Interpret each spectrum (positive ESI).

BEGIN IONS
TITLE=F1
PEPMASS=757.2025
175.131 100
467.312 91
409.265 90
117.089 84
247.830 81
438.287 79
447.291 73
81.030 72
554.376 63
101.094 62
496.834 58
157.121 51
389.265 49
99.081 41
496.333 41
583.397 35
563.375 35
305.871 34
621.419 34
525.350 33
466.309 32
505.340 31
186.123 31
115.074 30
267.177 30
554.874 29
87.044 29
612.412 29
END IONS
Low-mass fragments fit 99.081 C6H11O+, 87.044 C4H7O2+. No confident formula. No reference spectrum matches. Eluted at 9.2 min.

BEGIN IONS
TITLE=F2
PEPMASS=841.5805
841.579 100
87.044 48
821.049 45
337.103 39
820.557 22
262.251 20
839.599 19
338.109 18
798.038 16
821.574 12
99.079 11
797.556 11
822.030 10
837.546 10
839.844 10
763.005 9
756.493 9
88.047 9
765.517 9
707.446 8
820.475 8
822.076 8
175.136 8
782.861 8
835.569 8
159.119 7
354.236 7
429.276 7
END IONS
Precursor loses HF to 821.574. Low-mass fragments fit 87.044 C4H7O2+. No confident formula. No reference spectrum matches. Eluted at 9.2 min.

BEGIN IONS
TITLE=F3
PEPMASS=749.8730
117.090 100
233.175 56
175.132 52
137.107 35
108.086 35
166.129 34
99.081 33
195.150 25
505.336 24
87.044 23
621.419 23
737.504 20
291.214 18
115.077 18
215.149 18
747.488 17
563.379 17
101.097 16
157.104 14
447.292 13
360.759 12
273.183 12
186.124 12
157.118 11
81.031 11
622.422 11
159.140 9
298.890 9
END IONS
Low-mass fragments fit 137.107 C8H13N2+, 101.097 C6H13O+, 99.081 C6H11O+, 87.044 C4H7O2+. No confident formula. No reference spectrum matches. Eluted at 9.2 min.

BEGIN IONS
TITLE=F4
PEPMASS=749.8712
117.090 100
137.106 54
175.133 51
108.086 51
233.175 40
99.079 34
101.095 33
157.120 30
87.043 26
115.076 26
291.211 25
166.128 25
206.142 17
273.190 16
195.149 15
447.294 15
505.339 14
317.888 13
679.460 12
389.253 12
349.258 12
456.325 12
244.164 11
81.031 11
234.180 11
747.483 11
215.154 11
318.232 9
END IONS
Low-mass fragments fit 137.106 C8H13N2+, 115.076 C6H11O2+, 87.043 C4H7O2+. No confident formula. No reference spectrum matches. Eluted at 9.2 min.

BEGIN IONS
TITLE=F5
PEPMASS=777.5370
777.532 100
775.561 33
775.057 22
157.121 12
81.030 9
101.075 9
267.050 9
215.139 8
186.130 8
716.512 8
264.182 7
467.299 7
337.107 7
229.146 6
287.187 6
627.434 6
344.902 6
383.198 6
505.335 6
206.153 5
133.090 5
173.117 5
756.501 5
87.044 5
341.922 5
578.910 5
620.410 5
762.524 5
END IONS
Low-mass fragments fit 173.117 C9H17O3+, 87.044 C4H7O2+. No confident formula. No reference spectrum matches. Eluted at 9.2 min.

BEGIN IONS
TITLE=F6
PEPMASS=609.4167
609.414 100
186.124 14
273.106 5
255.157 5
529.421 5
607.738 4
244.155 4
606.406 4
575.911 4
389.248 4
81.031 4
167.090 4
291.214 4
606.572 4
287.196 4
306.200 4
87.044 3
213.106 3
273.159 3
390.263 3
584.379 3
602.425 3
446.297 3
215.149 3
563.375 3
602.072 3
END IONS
Precursor loses C2H6O to 563.375. Low-mass fragments fit 87.044 C4H7O2+. No confident formula. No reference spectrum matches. Eluted at 9.3 min.

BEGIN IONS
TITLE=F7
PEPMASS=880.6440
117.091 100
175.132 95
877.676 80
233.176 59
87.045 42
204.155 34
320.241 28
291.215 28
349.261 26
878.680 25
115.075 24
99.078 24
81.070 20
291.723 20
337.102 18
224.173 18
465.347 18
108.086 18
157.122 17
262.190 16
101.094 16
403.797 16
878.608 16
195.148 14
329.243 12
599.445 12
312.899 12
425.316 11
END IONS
Low-mass fragments fit 87.045 C4H7O2+, 81.070 C6H9+. No confident formula. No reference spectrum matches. Eluted at 9.3 min.

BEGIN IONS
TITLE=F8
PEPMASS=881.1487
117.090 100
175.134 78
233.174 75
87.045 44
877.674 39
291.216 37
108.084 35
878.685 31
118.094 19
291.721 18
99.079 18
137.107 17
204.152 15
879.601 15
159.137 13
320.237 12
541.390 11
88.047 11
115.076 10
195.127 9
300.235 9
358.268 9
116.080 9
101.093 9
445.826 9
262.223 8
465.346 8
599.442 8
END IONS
Low-mass fragments fit 137.107 C8H13N2+, 87.045 C4H7O2+. No confident formula. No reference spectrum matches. Eluted at 9.3 min.

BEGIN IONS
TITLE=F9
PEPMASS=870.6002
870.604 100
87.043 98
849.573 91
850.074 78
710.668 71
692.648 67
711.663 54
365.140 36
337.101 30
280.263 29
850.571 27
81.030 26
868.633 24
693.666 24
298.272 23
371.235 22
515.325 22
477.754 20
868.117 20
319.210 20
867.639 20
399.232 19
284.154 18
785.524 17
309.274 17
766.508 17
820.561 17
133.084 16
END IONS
Low-mass fragments fit 87.043 C4H7O2+. No confident formula. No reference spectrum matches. Eluted at 9.3 min.

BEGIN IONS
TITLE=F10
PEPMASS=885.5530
885.552 100 precursor
607.256 97 C35H35N4O6+
547.236 75 C33H31N4O4+
117.090 51 C6H13O2+
606.244 42 C35H34N4O6+•
233.180 40
608.254 39
101.102 28
548.246 26
115.080 25
157.122 24 C9H17O2+
108.085 23
679.461 20
519.240 18 C32H31N4O3+
204.156 18
320.740 18
447.276 17
806.566 16
244.163 16
609.273 16 C35H37N4O6+
87.045 15 C4H7O2+
531.223 15 C29H31N4O6+
175.132 15 C9H19O3+
599.434 15
713.553 15 C49H69N4+
737.514 15
619.397 14
621.431 13 C43H57O3+
END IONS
Ion formula probably C55H73N4O6+. Class: Tetrapyrroles and derivatives. Eluted at 9.4 min.
Possible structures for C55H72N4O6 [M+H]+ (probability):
- 0.21 Pheophytin-b, C=Cc1c(C)c2cc3nc(c4c5[nH]c(cc6nc(cc1[nH]2)C(C=O)=C6CC)c(C)c5C(=O)C4C(=O)OC)C(CCC(=O)OCC=C(C)CCCC(C)CCCC(C)CCCC(C)C)C3C
- 0.07 C=CC1=C(C)c2cc3[nH]c(c4c5nc(cc6[nH]c(cc1n2)c(C=O)c6CC)C(C)=C5C(=O)C4C(=O)OC)C(CCC(=O)OCC=C(C)CCCC(C)CCCC(C)CCCC(C)C)C3C
- 0.03 C=CC1=C(C)C2=NC1=CC1=NC(=C(CC)C1=CO)C=c1[nH]c3c(c1C)C(=O)C(C(=O)OC)C=3C1=NC(=C2)C(C)C1CCC(=O)OCC=C(C)CCCC(C)CCCC(C)CCCC(C)C
- 0.69 none of these

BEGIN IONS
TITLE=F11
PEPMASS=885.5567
885.549 100 precursor
607.256 67 C35H35N4O6+
547.233 59 C33H31N4O4+
117.093 44
175.133 39 C9H19O3+
233.176 38 C13H21N4+
519.244 20
548.234 20
608.259 19
447.294 19 C24H39N4O4+
563.390 19 C40H51O2+
606.252 19
115.074 18 C6H11O2+
679.468 17
244.170 16 C16H22NO+
262.201 15 C13H28NO4+
474.209 15 C35H26N2+•
101.097 14
505.337 14 C27H45N4O5+
338.104 13 C19H16NO5+
87.043 12 C4H7O2+
605.247 12
231.162 11 C15H21NO+•
883.658 9
446.202 9 C35H26+•
157.127 9
475.216 9 C35H27N2+
99.081 9 C6H11O+
END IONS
C55H73N4O6+; most likely C55H72N4O6 as [M+H]+. No structure assigned. Class: Tetrapyrroles and derivatives. Eluted at 9.4 min.
Possible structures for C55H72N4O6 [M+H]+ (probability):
- 0.15 C=CC1=C(C)C2=NC1=CC1=NC(=C(CC)C1=CO)C=c1[nH]c3c(c1C)C(=O)C(C(=O)OC)C=3C1=NC(=C2)C(C)C1CCC(=O)OCC=C(C)CCCC(C)CCCC(C)CCCC(C)C
- 0.07 C=CC1=C(C)C2=NC1=CC1=NC(=CC3=NC4=C(C5=NC(=C2)C(C)C5CCC(=O)OCC=C(C)CCCC(C)CCCC(C)CCCC(C)C)C(O)(C(=O)OC)C(=O)C4=C3C)C(CC)=C1C
- 0.03 C=CC1=C2C=C3N=C(C=c4[nH]c5c(c4C)C(=O)C(C(=O)OC)C=5C4=NC(=CC(=N2)C1=CO)C(C)C4CCC(=O)OCC=C(C)CCCC(C)CCCC(C)CCCC(C)C)C(CC)=C3C
- 0.75 none of these

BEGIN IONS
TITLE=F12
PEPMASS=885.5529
885.547 100 precursor
607.256 64 C35H35N4O6+
547.231 61 C33H31N4O4+
606.245 18 C35H34N4O6+•
548.235 18
608.256 15
579.263 12 C36H37NO6+•
533.218 10 C32H29N4O4+
233.179 10
87.043 9
580.259 9
117.092 8
175.130 8
446.205 7 C26H28N3O4+
679.457 6 C43H59N4O3+
474.200 6 C27H28N3O5+
545.220 6 C33H29N4O4+
807.058 6
475.208 6 C36H27O+
549.231 5
519.234 5
273.183 5
99.080 5 C6H11O+
806.539 5
258.165 4
609.252 4
853.584 4
206.136 4
END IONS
C55H73N4O6+; most likely C55H72N4O6 as [M+H]+. No structure assigned. Class: Tetrapyrroles and derivatives. Eluted at 9.4 min.
Possible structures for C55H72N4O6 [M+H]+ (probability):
- 0.21 Pheophytin-b, C=Cc1c(C)c2cc3nc(c4c5[nH]c(cc6nc(cc1[nH]2)C(C=O)=C6CC)c(C)c5C(=O)C4C(=O)OC)C(CCC(=O)OCC=C(C)CCCC(C)CCCC(C)CCCC(C)C)C3C
- 0.12 C=CC1=C(C)c2cc3[nH]c(c4c5nc(cc6[nH]c(cc1n2)c(C=O)c6CC)C(C)=C5C(=O)C4C(=O)OC)C(CCC(=O)OCC=C(C)CCCC(C)CCCC(C)CCCC(C)C)C3C
- 0.04 CCC1=C(C)c2cc3[nH]c(cc4nc(c5c6[nH]c(cc1n2)c(C)c6C(O)=C5C(=O)OC)C(CCC(=O)OCC=C(C)CCCC(C)CCCC(C)CCCC(C)C)=C4C)c(C)c3C(C)=O
- 0.04 C=Cc1c(C=O)c2cc3nc(c4c5[nH]c(cc6nc(cc1[nH]2)C(C)=C6CC)c(C)c5C(=O)C4C(=O)OC)C(CCC(=O)OCC=C(C)CCCC(C)CCCC(C)CCCC(C)C)C3C
- 0.59 none of these

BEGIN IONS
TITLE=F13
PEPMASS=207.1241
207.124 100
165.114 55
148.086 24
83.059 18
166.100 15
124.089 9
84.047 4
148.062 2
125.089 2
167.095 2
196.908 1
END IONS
Ion formula C10H15N4O+; adduct and structure open. Eluted at 9.4 min.

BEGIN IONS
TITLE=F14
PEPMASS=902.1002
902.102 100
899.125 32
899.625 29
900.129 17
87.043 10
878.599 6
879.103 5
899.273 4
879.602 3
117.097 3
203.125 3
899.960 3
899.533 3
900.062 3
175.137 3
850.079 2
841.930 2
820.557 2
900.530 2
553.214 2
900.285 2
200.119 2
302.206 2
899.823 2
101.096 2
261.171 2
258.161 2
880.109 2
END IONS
Low-mass fragments fit 101.096 C6H13O+, 87.043 C4H7O2+. No confident formula. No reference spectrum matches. Eluted at 9.5 min.

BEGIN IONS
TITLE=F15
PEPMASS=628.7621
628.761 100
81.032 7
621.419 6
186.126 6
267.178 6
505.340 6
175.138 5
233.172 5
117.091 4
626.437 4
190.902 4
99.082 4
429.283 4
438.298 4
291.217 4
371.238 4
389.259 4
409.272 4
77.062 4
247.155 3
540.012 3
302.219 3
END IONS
Reads as inorganic or metal-containing ion. A better scan would help confirm this. Eluted at 9.5 min.

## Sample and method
Sample origin: Homo sapiens
Instrument: maXis
Sample: material: feces
Dataset: Danone fermentation study
